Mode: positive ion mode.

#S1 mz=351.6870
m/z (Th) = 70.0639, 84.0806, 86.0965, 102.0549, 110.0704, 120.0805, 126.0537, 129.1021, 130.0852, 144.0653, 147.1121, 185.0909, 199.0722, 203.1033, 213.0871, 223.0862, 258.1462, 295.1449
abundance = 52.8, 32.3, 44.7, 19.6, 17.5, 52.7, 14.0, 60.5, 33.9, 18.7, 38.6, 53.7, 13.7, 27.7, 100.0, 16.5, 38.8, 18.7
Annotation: Low-mass fragments fit 147.1121 C6H15N2O2+, 144.0653 C6H10NO3+, 129.1021 C6H13N2O+, 120.0805 C8H10N+, 110.0704 C5H8N3+, 102.0549 C4H8NO2+, 86.0965 C5H12N+, 84.0806 C5H10N+. No formula scored well. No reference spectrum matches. tR 137 s.

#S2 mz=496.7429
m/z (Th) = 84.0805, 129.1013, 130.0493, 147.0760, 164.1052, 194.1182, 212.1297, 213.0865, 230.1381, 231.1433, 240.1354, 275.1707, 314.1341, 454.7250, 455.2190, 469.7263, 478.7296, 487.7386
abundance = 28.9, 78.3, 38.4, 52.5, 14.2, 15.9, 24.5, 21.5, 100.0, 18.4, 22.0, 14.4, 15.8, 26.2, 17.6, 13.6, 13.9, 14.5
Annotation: Low-mass fragments fit 147.0760 C5H11N2O3+, 130.0493 C5H8NO3+, 84.0805 C5H10N+. No formula scored well. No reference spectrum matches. tR 138 s.

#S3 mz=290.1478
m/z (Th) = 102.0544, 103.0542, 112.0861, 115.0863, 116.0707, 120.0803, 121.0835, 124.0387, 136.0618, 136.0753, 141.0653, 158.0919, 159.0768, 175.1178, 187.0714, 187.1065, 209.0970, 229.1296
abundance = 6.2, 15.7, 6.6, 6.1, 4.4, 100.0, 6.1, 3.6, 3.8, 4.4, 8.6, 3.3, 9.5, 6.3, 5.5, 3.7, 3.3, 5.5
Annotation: Low-mass fragments fit 141.0653 C6H9N2O2+, 120.0803 C8H10N+, 115.0863 C5H11N2O+, 112.0861 C5H10N3+, 103.0542 C8H7+, 102.0544 C4H8NO2+. No formula scored well. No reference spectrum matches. tR 139 s.

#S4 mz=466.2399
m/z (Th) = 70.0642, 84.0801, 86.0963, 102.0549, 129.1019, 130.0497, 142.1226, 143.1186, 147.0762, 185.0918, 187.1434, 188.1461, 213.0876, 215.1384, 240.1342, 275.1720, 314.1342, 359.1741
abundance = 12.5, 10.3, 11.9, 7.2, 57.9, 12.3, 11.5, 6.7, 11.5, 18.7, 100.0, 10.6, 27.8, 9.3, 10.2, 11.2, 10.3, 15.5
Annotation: Low-mass fragments fit 147.0762 C5H11N2O3+, 142.1226 C8H16NO+, 130.0497 C5H8NO3+, 129.1019 C6H13N2O+, 102.0549 C4H8NO2+, 86.0963 C5H12N+, 84.0801 C5H10N+, 70.0642 C4H8N+. No formula scored well. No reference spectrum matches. tR 141 s.

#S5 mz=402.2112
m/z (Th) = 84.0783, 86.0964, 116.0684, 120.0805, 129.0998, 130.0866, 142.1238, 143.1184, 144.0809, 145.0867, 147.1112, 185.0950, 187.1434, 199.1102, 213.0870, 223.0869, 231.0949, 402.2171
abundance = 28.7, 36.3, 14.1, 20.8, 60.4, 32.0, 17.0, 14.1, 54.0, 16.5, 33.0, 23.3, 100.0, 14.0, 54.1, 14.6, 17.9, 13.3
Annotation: Low-mass fragments fit 144.0809 C10H10N+, 130.0866 C6H12NO2+, 120.0805 C8H10N+, 86.0964 C5H12N+. No formula scored well. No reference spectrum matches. tR 141 s.

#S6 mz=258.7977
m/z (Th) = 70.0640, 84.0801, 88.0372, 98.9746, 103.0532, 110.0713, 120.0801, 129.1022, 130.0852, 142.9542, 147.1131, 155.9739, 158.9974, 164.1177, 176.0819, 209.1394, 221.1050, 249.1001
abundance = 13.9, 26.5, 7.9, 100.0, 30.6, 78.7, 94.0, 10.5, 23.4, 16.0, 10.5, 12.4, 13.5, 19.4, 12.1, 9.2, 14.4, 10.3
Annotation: No formula scored well. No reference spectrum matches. tR 142 s.

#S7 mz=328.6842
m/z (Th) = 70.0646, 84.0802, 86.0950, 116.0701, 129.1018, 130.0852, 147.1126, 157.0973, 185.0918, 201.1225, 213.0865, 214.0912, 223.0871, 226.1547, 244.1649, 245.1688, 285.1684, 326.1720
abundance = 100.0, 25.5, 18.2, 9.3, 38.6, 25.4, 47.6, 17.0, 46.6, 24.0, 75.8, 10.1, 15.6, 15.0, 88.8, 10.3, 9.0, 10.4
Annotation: Low-mass fragments fit 116.0701 C5H10NO2+, 84.0802 C5H10N+, 70.0646 C4H8N+. No formula scored well. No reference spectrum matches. tR 142 s.

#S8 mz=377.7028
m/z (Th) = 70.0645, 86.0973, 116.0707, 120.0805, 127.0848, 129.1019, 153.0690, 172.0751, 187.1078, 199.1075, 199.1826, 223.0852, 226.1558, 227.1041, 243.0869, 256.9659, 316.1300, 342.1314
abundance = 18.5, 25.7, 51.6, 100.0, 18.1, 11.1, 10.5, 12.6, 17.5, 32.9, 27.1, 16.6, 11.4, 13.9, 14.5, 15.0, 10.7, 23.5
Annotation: Low-mass fragments fit 129.1019 C6H13N2O+, 120.0805 C8H10N+, 116.0707 C5H10NO2+, 70.0645 C4H8N+. No formula scored well. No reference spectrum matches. tR 171 s.

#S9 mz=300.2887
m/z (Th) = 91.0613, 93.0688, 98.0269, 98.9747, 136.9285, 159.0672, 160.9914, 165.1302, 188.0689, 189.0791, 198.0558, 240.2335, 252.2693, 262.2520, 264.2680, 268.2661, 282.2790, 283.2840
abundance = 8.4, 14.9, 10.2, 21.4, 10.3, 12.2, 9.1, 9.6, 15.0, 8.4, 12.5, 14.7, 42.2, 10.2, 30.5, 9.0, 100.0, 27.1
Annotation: Ion formula C18H38NO2+; adduct and structure open. tR 345 s.

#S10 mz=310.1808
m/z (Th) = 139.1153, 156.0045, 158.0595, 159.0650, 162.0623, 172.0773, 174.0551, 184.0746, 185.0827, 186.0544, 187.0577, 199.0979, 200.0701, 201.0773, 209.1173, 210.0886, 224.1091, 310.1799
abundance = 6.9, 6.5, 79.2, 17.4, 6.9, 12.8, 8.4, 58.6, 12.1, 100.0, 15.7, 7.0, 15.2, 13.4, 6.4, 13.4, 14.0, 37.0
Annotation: Candidate ion formulas, none certain: C20H24NO2+ (score 0.63, explains 54%). Under C20H24NO2+: fragments: 200.0701 C12H10NO2+, 186.0544 C11H8NO2+, 184.0746 C12H10NO+, 174.0551 C10H8NO2+, 158.0595 C10H8NO+. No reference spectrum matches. tR 360 s.

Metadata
Species: Pseudomonas aeruginosa
MS platform: impact
Preparation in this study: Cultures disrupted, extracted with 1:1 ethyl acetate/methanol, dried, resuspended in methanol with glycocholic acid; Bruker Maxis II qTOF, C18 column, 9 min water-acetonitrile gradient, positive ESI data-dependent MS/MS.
Porcine gastric mucin % w/v: 1
Medium: ASMDM artificial sputum medium
Strain: PAO1
Time: 72 h
Setting: static 24-well plate, 37 C
Study: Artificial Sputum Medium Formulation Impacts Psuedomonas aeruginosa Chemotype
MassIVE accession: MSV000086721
